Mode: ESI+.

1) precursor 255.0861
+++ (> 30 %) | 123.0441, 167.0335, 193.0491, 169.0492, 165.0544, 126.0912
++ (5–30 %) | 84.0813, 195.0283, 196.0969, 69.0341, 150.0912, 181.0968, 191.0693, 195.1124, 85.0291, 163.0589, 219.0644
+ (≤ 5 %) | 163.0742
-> Precursor loses C5H8O4 to 123.0441. Small ions: 85.0291 C4H5O2+, 84.0813 C5H10N+, 69.0341 C4H5O+. Commonly read as 84.0813 (lysine or pipecolate immonium), though other structures fit. tR 55 s.

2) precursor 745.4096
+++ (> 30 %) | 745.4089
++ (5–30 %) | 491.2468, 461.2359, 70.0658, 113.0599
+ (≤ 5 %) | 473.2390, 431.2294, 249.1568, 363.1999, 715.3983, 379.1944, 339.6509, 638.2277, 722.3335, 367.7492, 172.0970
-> Ion C35H58N6NaO10+, likely [M+Na]+ of C35H58N6O10; structure open. This ion alone may not settle the call. Confidence 0.70. tR 58 s.
Fragment ions: m/z 745.4089 C35H58N6NaO10+ precursor; m/z 715.3983 C34H56N6NaO9+ loss of CH2O; m/z 113.0599 C6H9O2+; m/z 70.0658 C4H8N+

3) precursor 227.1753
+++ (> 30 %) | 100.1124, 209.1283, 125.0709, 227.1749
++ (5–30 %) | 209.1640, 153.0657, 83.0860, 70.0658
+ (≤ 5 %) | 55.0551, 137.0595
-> Ion C12H23N2O2+, likely [M+H]+ of C12H22N2O2; structure open. Confidence 0.76. tR 52 s.
Structure candidates for C12H22N2O2 [M+H]+, most likely first: 1,8-diazacyclotetradecane-2,7-dione, O=C1CCCCC(=O)NCCCCCCN1 25%; other 75%
Fragment ions: m/z 227.1749 C12H23N2O2+ precursor; m/z 125.0709 C6H9N2O+; m/z 100.1124 C6H14N+; m/z 83.0860 C6H11+; m/z 70.0658 C4H8N+; m/z 55.0551 C4H7+

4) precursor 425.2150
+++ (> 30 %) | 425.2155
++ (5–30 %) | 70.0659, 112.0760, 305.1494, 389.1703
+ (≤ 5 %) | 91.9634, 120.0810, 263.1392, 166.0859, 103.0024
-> Small ions: 120.0810 C8H10N+, 103.0024 C3H3O4+, 70.0659 C4H8N+. Commonly read as 120.0810 (phenylalanine immonium), 70.0659 (proline immonium), though other structures fit. tR 61 s.

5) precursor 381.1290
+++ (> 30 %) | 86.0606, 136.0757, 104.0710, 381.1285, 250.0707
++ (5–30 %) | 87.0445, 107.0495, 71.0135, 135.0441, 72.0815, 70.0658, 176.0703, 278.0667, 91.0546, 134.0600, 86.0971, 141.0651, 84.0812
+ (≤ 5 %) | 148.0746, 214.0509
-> Tentative formulas, best first: C17H21N2O8+ (score 0.62, explains 94%). The first would be C17H20N2O8 as [M+H]+. If C17H21N2O8+: fragment formulas: 278.0667 C13H12NO6+, 250.0707 C12H12NO5+, 214.0509 C12H8NO3+, 176.0703 C10H10NO2+, 136.0757 C8H10NO+, 135.0441 C8H7O2+, 134.0600 C8H8NO+, 107.0495 C7H7O+, 104.0710 C4H10NO2+, 91.0546 C7H7+, 87.0445 C4H7O2+, 86.0971 C5H12N+, 86.0606 C4H8NO+, 84.0812 C5H10N+, 72.0815 C4H10N+, 71.0135 C3H3O2+, 70.0658 C4H8N+. tR 49 s.

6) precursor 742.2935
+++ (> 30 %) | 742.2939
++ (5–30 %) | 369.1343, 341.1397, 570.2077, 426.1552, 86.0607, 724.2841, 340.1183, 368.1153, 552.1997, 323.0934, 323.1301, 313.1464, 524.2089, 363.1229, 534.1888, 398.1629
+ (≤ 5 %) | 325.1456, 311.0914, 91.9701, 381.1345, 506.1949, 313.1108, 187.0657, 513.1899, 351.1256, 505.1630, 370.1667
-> Precursor loses H2O to 724.2841. Small ions: 86.0607 C4H8NO+. Tentative formulas, best first: C39H47F2NO9P+ (score 0.48, explains 100%); C40H47ClF2NO8+ (score 0.48, explains 100%). tR 45 s.

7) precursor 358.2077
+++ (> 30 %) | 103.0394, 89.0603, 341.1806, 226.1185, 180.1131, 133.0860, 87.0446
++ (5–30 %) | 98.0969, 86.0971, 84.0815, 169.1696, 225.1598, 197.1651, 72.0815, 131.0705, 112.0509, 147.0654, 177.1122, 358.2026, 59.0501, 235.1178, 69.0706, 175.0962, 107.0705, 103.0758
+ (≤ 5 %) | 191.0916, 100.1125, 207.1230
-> Probably not a sample metabolite as such: magnesium adduct ion, MgC16H33N3O2Cl+. Confidence 0.54. tR 62 s.

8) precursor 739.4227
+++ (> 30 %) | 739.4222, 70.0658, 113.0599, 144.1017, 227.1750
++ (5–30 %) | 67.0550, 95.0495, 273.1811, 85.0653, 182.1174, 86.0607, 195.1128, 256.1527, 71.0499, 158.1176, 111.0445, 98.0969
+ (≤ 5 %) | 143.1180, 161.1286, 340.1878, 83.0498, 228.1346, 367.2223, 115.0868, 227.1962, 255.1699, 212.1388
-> Small ions: 98.0969 C6H12N+, 86.0607 C4H8NO+, 71.0499 C4H7O+, 70.0658 C4H8N+, 67.0550 C5H7+. Commonly read as 70.0658 (proline immonium), though other structures fit. tR 57 s.

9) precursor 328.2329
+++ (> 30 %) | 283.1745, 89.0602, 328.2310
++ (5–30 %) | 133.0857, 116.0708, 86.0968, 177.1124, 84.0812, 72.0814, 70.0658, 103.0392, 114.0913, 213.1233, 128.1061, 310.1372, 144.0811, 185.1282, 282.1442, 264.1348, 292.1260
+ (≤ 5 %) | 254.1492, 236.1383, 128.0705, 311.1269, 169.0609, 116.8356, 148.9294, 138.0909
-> Tentative composition C14H34NO7+. Confidence 0.70. tR 53 s.
Structure candidates for C14H30O7 [M+NH4]+, most likely first: CCOCCOCCOCCOCCOCCOCCO 38%; other 62%
Fragment ions: m/z 328.2310 C14H34NO7+ precursor; m/z 283.1745 C12H27O7+ loss of C2H7N; m/z 177.1124 C8H17O4+; m/z 133.0857 C6H13O3+; m/z 103.0392 C4H7O3+; m/z 89.0602 C4H9O2+

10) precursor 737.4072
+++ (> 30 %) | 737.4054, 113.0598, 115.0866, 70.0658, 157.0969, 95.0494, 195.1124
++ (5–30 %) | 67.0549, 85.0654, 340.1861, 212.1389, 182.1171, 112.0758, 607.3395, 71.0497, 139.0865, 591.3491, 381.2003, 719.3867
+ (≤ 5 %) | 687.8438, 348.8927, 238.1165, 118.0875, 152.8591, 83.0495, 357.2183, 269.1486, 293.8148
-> Precursor loses C6H10O4 to 591.3491. Small ions: 118.0875 C5H12NO2+, 115.0866 C5H11N2O+, 85.0654 C5H9O+, 71.0497 C4H7O+, 70.0658 C4H8N+, 67.0549 C5H7+. Commonly read as 70.0658 (proline immonium), though other structures fit. tR 70 s.

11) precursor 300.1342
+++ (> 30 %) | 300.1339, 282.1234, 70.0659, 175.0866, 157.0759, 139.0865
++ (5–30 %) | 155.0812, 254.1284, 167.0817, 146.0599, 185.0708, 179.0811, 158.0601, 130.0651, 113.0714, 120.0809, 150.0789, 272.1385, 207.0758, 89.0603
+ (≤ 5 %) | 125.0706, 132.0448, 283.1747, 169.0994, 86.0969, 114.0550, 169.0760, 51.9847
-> Tentatively O=C1C2CC3(O)c4ccccc4NC3N2C(=O)C2CCCN12 or a related isomer (C16H17N3O3, [M+H]+). Likely class: Indoles and derivatives. Confidence 0.53. tR 73 s.
Structure candidates for C16H17N3O3 [M+H]+, most likely first: O=C1C2CC3(O)c4ccccc4NC3N2C(=O)C2CCCN12 53%; other 47%
Fragment ions: m/z 300.1339 C16H18N3O3+ precursor; m/z 282.1234 C16H16N3O2+ loss of H2O; m/z 272.1385 C15H18N3O2+ loss of CO; m/z 254.1284 C15H16N3O+ loss of CH2O2; m/z 207.0758 C10H11N2O3+ loss of C6H7N; m/z 185.0708 C11H9N2O+; m/z 179.0811 C9H11N2O2+; m/z 175.0866 C10H11N2O+; m/z 167.0817 C8H11N2O2+; m/z 158.0601 C10H8NO+; m/z 157.0759 C10H9N2+; m/z 155.0812 C7H11N2O2+; m/z 146.0599 C9H8NO+; m/z 139.0865 C7H11N2O+; m/z 132.0448 C8H6NO+; m/z 130.0651 C9H8N+; m/z 125.0706 C6H9N2O+; m/z 120.0809 C8H10N+; m/z 113.0714 C5H9N2O+; m/z 70.0659 C4H8N+

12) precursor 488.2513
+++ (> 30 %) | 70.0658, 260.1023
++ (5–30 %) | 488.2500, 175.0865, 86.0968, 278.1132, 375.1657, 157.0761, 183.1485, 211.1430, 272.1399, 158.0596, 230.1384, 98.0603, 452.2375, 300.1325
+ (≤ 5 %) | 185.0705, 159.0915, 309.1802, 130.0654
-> Small ions: 157.0761 C10H9N2+, 86.0968 C5H12N+, 70.0658 C4H8N+. Commonly read as 86.0968 (leucine or isoleucine immonium), 70.0658 (proline immonium), though other structures fit. Tentative formulas, best first: C24H34N5O6+ (score 0.09, explains 96%). tR 54 s.

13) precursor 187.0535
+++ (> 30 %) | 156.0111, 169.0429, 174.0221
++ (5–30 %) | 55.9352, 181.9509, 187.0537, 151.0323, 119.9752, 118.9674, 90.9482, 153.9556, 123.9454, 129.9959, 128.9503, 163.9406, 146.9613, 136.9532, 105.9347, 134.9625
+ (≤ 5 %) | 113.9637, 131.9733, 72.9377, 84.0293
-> Tentative composition C7H11N2O2S+. This spectrum alone may not be enough to confirm it. Confidence 0.84. tR 50 s.
Structure candidates for C7H10N2O2S [M+H]+, most likely first: 2-(1-hydroxyethyl)-N-methyl-1,3-thiazole-4-carboxamide, CNC(=O)c1csc(C(C)O)n1 34%; other 66%
Fragment ions: m/z 187.0537 C7H11N2O2S+ precursor; m/z 169.0429 C7H9N2OS+ loss of H2O; m/z 156.0111 C6H6NO2S+ loss of CH5N; m/z 151.0323 C7H7N2S+ loss of 2 H2O; m/z 129.9959 C4H4NO2S+ loss of C3H7N

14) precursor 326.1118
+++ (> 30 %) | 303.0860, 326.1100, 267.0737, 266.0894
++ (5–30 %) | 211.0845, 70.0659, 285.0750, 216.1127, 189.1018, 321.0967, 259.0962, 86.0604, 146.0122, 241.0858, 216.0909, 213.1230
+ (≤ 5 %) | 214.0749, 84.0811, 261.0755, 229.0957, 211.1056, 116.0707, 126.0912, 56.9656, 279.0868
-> Composition C15H17N3NaO4+; not identified further. This ion alone may not settle the call. Confidence 0.95. tR 50 s.
Fragment ions: m/z 326.1100 C15H17N3NaO4+ precursor; m/z 267.0737 C13H12N2NaO3+ loss of C2H5NO; m/z 266.0894 C13H13N3NaO2+ loss of C2H4O2; m/z 211.0845 C11H12N2NaO+; m/z 189.1018 C11H13N2O+; m/z 86.0604 C4H8NO+; m/z 84.0811 C5H10N+; m/z 70.0659 C4H8N+

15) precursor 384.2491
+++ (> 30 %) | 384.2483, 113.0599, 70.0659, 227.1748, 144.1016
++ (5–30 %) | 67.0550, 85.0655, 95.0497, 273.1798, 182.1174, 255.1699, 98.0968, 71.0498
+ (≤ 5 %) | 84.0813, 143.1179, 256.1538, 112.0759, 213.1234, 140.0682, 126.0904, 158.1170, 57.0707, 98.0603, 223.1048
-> Tentative composition C19H34N3O5+. Confidence 0.65. tR 50 s.
Fragment ions: m/z 384.2483 C19H34N3O5+ precursor; m/z 256.1538 C13H22NO4+; m/z 255.1699 C13H23N2O3+; m/z 227.1748 C12H23N2O2+; m/z 182.1174 C10H16NO2+; m/z 144.1016 C7H14NO2+; m/z 143.1179 C7H15N2O+; m/z 113.0599 C6H9O2+; m/z 112.0759 C6H10NO+; m/z 98.0968 C6H12N+; m/z 95.0497 C6H7O+; m/z 85.0655 C5H9O+; m/z 84.0813 C5H10N+; m/z 71.0498 C4H7O+; m/z 70.0659 C4H8N+; m/z 67.0550 C5H7+

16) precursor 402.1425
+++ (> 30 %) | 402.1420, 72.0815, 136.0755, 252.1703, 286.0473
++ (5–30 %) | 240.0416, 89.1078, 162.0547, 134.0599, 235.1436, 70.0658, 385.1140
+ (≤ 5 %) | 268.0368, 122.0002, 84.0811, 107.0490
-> Tentative composition C18H25KN3O5+. Confidence 0.51. tR 47 s.
Fragment ions: m/z 402.1420 C18H25KN3O5+ precursor; m/z 286.0473 C13H13KNO4+; m/z 268.0368 C13H11KNO3+; m/z 252.1703 C13H22N3O2+; m/z 240.0416 C12H11KNO2+; m/z 235.1436 C13H19N2O2+; m/z 162.0547 C9H8NO2+; m/z 136.0755 C8H10NO+; m/z 134.0599 C8H8NO+; m/z 122.0002 C4H5KNO+; m/z 89.1078 C4H13N2+; m/z 72.0815 C4H10N+; m/z 70.0658 C4H8N+

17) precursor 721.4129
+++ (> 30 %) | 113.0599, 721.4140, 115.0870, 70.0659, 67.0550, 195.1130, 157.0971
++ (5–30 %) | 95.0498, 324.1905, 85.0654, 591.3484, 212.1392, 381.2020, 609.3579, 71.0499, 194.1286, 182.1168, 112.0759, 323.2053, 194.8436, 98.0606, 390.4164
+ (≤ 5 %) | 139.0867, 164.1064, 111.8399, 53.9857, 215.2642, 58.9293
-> Tentative composition C35H57N6O10+. Likely class: Carboxylic acids and derivatives. Confidence 0.66. tR 80 s.
Structure candidates for C35H56N6O10 [M+H]+, most likely first: Talarazine B, CC(=O)NC(CCCNC(=O)C=C(C)CCO)C(=O)OCCC(C)=CC(=O)NCCCC1NC(=O)C(CCCNC(=O)C=C(C)CCO)NC1=O 35%; other 65%
Fragment ions: m/z 721.4140 C35H57N6O10+ precursor; m/z 381.2020 C19H29N2O6+; m/z 323.2053 C11H27N6O5+; m/z 212.1392 C10H18N3O2+; m/z 195.1130 C10H15N2O2+; m/z 194.1286 C10H16N3O+; m/z 157.0971 C7H13N2O2+; m/z 139.0867 C7H11N2O+; m/z 115.0870 C5H11N2O+; m/z 113.0599 C6H9O2+; m/z 112.0759 C6H10NO+; m/z 98.0606 C5H8NO+; m/z 95.0498 C6H7O+; m/z 85.0654 C5H9O+; m/z 71.0499 C4H7O+; m/z 70.0659 C4H8N+; m/z 67.0550 C5H7+

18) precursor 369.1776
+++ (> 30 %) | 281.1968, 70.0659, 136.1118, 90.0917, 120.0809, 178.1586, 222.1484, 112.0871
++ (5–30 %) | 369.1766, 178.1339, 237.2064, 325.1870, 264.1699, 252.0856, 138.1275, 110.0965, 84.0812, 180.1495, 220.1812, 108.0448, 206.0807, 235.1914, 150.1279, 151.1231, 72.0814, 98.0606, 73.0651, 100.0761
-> Small ions: 151.1231 C9H15N2+, 150.1279 C10H16N+, 138.1275 C9H16N+, 136.1118 C9H14N+, 120.0809 C8H10N+, 110.0965 C7H12N+, 98.0606 C5H8NO+, 90.0917 C4H12NO+, 84.0812 C5H10N+, 72.0814 C4H10N+, 70.0659 C4H8N+. Commonly read as 120.0809 (phenylalanine immonium), 70.0659 (proline immonium), though other structures fit. tR 64 s.

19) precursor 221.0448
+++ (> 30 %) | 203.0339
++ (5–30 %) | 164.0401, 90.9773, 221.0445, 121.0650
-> Ion C11H9O5+, likely [M+H]+ of C11H8O5; structure open. Confidence 0.73. tR 77 s.
Fragment ions: m/z 221.0445 C11H9O5+ precursor; m/z 203.0339 C11H7O4+ loss of H2O; m/z 121.0650 C8H9O+ loss of C3O4

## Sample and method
Organism: Solanum tuberosum
Instrument: Orbitrap
Study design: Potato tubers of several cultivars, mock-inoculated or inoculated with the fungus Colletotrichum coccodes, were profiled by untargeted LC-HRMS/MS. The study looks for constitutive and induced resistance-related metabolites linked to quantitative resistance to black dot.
Material: tuber skin (periderm)
Extract: methanol with 1% acetic acid
